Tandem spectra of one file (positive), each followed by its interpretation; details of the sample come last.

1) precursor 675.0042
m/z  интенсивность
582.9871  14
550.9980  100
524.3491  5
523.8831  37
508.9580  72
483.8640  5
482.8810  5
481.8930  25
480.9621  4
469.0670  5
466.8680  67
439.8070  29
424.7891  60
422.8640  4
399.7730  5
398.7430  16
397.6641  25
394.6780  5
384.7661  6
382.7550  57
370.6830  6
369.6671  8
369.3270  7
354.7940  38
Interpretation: Reads as inorganic or metal-containing ion. (p = 0.65). It comes off at 45.3 min.

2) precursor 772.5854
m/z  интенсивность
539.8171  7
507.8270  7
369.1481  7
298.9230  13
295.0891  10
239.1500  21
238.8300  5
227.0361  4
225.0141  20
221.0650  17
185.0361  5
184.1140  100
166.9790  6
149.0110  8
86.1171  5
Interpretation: Ion formula probably C43H83NO8P+. Much of the strong signal is not assigned to this ion. It comes off at 45.3 min.

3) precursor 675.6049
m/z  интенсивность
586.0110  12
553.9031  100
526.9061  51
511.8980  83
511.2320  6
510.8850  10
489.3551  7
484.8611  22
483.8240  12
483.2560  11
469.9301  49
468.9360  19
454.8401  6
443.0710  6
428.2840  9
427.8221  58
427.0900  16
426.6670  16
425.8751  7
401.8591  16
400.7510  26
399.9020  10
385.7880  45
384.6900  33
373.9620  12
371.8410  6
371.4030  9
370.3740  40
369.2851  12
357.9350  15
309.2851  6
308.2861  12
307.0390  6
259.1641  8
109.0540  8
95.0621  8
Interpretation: Reads as inorganic or metal-containing ion. (p = 0.65). It comes off at 45.3 min.

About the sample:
Organism: Homo sapiens
MS platform: Orbitrap Eclipse
Method: MS/MS in quadrupole linear ion trap
Material: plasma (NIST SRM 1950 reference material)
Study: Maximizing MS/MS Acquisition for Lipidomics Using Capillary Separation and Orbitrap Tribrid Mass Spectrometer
